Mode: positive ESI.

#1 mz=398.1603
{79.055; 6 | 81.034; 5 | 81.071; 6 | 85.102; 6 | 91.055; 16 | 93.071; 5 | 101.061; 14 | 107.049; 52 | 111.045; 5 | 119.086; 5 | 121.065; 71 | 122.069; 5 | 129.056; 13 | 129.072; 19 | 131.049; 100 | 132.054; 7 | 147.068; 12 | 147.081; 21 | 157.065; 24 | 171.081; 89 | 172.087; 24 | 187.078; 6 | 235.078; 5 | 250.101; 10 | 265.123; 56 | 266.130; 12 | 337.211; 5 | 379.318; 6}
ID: By mass alone: 119.086 C9H11+, 91.055 C7H7+, 85.102 C6H13+, 81.071 C6H9+, 81.034 C5H5O+, 79.055 C6H7+. tR 4.6 min.

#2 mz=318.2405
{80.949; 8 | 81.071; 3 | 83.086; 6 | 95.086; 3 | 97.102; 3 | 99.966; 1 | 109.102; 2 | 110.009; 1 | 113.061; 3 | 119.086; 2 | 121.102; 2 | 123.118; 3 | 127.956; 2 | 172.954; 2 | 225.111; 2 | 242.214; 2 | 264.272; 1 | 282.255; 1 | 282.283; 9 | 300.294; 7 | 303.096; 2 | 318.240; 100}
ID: By mass alone: 123.118 C9H15+, 109.102 C8H13+, 97.102 C7H13+, 95.086 C7H11+, 83.086 C6H11+, 81.071 C6H9+. tR 4.6 min.

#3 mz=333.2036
{79.054; 8 <C6H7+> | 81.070; 18 <C6H9+> | 83.086; 2 <C6H11+> | 91.055; 2 <C7H7+> | 93.070; 10 <C7H9+> | 95.085; 18 <C7H11+> | 98.985; 4 | 102.092; 1 | 105.071; 2 <C8H9+> | 107.080; 1 | 107.086; 7 <C8H11+> | 109.101; 6 <C8H13+> | 119.087; 2 | 121.102; 6 | 123.118; 4 | 128.955; 1 | 131.087; 1 <C10H11+> | 133.102; 2 | 135.118; 4 | 147.118; 2 <C11H15+> | 161.134; 2 | 187.151; 1 | 195.101; 1 <C11H15O3+> | 249.261; 1 | 269.108; 1 | 287.121; 4 | 317.215; 1 | 333.203; 100 <precursor>}
ID: A weak lead: FA 18:3;O2, C18H30O4, [M+Na]+. tR 4.6 min.

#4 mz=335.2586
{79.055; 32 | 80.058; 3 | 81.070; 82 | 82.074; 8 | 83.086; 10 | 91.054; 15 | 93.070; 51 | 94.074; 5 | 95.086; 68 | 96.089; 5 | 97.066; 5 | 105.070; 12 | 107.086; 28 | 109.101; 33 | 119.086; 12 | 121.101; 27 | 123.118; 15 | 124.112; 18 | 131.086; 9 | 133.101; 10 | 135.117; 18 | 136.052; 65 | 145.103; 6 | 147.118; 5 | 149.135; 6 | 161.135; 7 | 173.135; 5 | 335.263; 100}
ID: By mass alone: 135.117 C10H15+, 133.101 C10H13+, 131.086 C10H11+, 124.112 C8H14N+, 121.101 C9H13+, 119.086 C9H11+, 109.101 C8H13+, 107.086 C8H11+, 105.070 C8H9+, 97.066 C6H9O+, 95.086 C7H11+, 93.070 C7H9+, 91.054 C7H7+, 83.086 C6H11+, 81.070 C6H9+, 79.055 C6H7+. tR 4.6 min.

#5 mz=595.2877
{79.054; 8 <C6H7+> | 81.070; 22 <C6H9+> | 83.086; 3 | 91.054; 4 | 93.070; 12 <C7H9+> | 95.086; 20 <C7H11+> | 98.984; 3 | 105.070; 5 <C8H9+> | 107.086; 7 <C8H11+> | 109.101; 10 <C8H13+> | 119.085; 3 | 121.101; 8 <C9H13+> | 123.117; 4 | 131.086; 3 | 133.101; 4 | 135.117; 6 <C10H15+> | 145.103; 2 | 147.117; 3 | 149.133; 3 | 173.132; 2 | 261.221; 3 | 335.258; 100 <C21H35O3+> | 336.261; 28 | 337.264; 2 | 447.346; 2}
ID: Likely the lipid LPI 18:3 (C27H47O12P, [M+H]+). tR 4.7 min.

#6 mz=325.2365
{79.055; 13 <C6H7+> | 81.070; 34 <C6H9+> | 91.054; 15 <C7H7+> | 93.070; 21 <C7H9+> | 95.049; 16 <C6H7O+> | 95.086; 32 <C7H11+> | 98.984; 52 | 99.080; 57 <C6H11O+> | 107.086; 14 <C8H11+> | 109.101; 56 <C8H13+> | 119.086; 24 <C9H11+> | 121.101; 12 <C9H13+> | 133.101; 15 <C10H13+> | 135.117; 15 <C10H15+> | 137.096; 37 <C9H13O+> | 149.132; 21 <C11H17+> | 151.112; 52 <C10H15O+> | 155.107; 18 <C9H15O2+> | 159.117; 20 <C12H15+> | 173.118; 40 <C9H17O3+> | 177.128; 31 <C12H17O+> | 209.154; 27 <C13H21O2+> | 211.136; 26 | 275.200; 100 <C18H27O2+> | 276.204; 23 | 293.211; 55 <C18H29O3+> | 307.226; 27 <C19H31O3+> | 325.237; 33 <precursor>}
ID: A weak lead: FA 18:3;O2 methyl ester, C19H32O4, [M+H]+. tR 4.7 min.

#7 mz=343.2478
{81.070; 15 <C6H9+> | 83.049; 9 <C5H7O+> | 91.054; 7 <C7H7+> | 93.070; 14 <C7H9+> | 95.049; 7 <C6H7O+> | 95.086; 23 <C7H11+> | 99.044; 9 <C5H7O2+> | 99.080; 68 <C6H11O+> | 107.086; 10 <C8H11+> | 109.101; 20 <C8H13+> | 119.086; 11 <C9H11+> | 125.096; 8 <C8H13O+> | 133.101; 11 <C10H13+> | 135.117; 7 <C10H15+> | 137.096; 15 <C9H13O+> | 149.133; 12 <C11H17+> | 151.112; 55 <C10H15O+> | 152.115; 8 | 155.107; 29 <C9H15O2+> | 159.117; 10 <C12H15+> | 167.143; 11 <C11H19O+> | 173.117; 14 <C9H17O3+> | 177.127; 17 <C12H17O+> | 195.138; 42 <C12H19O2+> | 196.142; 6 | 275.200; 24 <C18H27O2+> | 293.211; 100 <C18H29O3+> | 294.214; 27}
ID: A weak lead: FA 18:2;O3 methyl ester, C19H34O5, [M+H]+. tR 4.7 min.

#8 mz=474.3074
{79.055; 6 <C6H7+> | 80.050; 10 <C5H6N+> | 81.070; 27 <C6H9+> | 94.066; 12 <C6H8N+> | 95.086; 22 <C7H11+> | 96.045; 11 <C5H6NO+> | 119.087; 11 | 121.102; 11 | 126.056; 10 <C6H8NO2+> | 133.065; 40 <C9H9O+> | 154.051; 6 | 158.047; 14 | 195.006; 6 | 262.254; 25 <C18H32N+> | 274.256; 9 | 280.267; 11 | 297.138; 12 | 304.263; 20 <C20H34NO+> | 345.272; 12 | 408.276; 25 <C23H38NO5+> | 420.274; 27 <C24H38NO5+> | 426.294; 16 | 438.285; 87 <C24H40NO6+> | 439.288; 27 | 456.296; 100 <C24H42NO7+> | 457.299; 31 | 458.307; 6 | 474.305; 26 <precursor>}
ID: Tentative composition C24H44NO8+. This scan alone may not settle the call. tR 4.7 min.

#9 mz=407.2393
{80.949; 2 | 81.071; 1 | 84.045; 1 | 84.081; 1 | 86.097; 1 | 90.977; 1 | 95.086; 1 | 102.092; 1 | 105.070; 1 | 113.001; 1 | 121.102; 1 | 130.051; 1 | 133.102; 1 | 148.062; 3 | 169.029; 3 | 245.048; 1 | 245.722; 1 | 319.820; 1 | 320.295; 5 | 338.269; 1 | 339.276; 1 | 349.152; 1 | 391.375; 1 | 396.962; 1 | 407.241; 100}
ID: By mass alone: 121.102 C9H13+, 105.070 C8H9+, 102.092 C5H12NO+, 95.086 C7H11+, 86.097 C5H12N+, 84.081 C5H10N+, 84.045 C4H6NO+, 81.071 C6H9+. tR 4.8 min.

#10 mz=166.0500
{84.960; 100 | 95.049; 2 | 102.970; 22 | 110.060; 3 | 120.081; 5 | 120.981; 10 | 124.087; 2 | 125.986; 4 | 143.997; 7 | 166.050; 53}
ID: Probably not a sample metabolite as such: calcium adduct ion, CaC2H12N3O3+. tR 4.8 min.

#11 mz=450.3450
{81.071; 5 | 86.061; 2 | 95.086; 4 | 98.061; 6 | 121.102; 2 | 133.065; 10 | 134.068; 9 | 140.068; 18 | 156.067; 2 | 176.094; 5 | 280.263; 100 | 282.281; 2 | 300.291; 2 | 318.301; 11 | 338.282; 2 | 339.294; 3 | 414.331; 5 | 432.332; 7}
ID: By mass alone: 98.061 C5H8NO+, 81.071 C6H9+. tR 4.8 min.

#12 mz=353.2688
{79.054; 24 <C6H7+> | 81.070; 77 <C6H9+> | 93.070; 35 <C7H9+> | 95.086; 65 <C7H11+> | 100.112; 38 | 107.086; 36 <C8H11+> | 109.101; 45 <C8H13+> | 119.086; 16 <C9H11+> | 121.101; 43 <C9H13+> | 123.117; 29 <C9H15+> | 131.086; 21 <C10H11+> | 133.101; 17 <C10H13+> | 135.117; 45 <C10H15+> | 137.134; 12 | 145.103; 19 | 147.117; 16 <C11H15+> | 149.133; 32 <C11H17+> | 159.117; 20 <C12H15+> | 161.133; 17 <C12H17+> | 163.150; 20 | 173.133; 24 <C13H17+> | 187.148; 13 <C14H19+> | 230.140; 24 | 243.211; 34 <C18H27+> | 261.221; 100 <C18H29O+> | 262.229; 25 <C18H30O+•> | 335.264; 18 | 353.268; 23 <precursor>}
ID: A weak lead: MG 18:3, C21H36O4, [M+H]+. tR 4.8 min.

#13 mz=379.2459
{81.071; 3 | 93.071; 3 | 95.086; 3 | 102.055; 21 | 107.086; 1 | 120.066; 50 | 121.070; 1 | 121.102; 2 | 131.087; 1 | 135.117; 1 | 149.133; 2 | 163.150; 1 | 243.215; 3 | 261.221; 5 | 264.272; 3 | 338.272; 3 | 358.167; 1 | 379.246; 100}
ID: Tentative composition C20H36NaO5+. Another ion of the same compound would help confirm this. tR 4.8 min.

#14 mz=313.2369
{81.070; 56 <C6H9+> | 83.086; 12 <C6H11+> | 85.101; 22 <C6H13+> | 91.054; 11 <C7H7+> | 93.070; 19 <C7H9+> | 95.086; 56 <C7H11+> | 99.080; 29 <C6H11O+> | 107.086; 17 <C8H11+> | 109.101; 28 <C8H13+> | 113.096; 30 <C7H13O+> | 119.086; 10 <C9H11+> | 121.101; 16 <C9H13+> | 123.117; 13 <C9H15+> | 133.101; 20 <C10H13+> | 135.117; 14 <C10H15+> | 137.133; 12 <C10H17+> | 147.117; 22 <C11H15+> | 149.133; 15 <C11H17+> | 151.112; 18 <C10H15O+> | 161.133; 9 <C12H17+> | 165.127; 10 <C11H17O+> | 243.211; 10 | 261.221; 12 | 277.216; 53 <C18H29O2+> | 278.219; 13 | 279.231; 70 | 295.226; 100 <C18H31O3+> | 296.230; 24}
ID: Likely the lipid FA 18:2;O2 (C18H32O4, [M+H]+). tR 4.8 min.

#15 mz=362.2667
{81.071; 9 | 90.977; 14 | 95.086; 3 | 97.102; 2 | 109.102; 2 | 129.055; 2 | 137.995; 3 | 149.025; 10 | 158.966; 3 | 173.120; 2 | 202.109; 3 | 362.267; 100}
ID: By mass alone: 129.055 C6H9O3+, 97.102 C7H13+, 95.086 C7H11+, 81.071 C6H9+. tR 4.8 min.

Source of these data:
Organism: Zea mays
Instrument: Q-Exactive
Preparation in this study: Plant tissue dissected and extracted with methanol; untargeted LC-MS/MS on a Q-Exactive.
Extract: methanol
Material: corn plant tissue
Treatment: untreated control
Title: Corn-Bacillus Interaction V
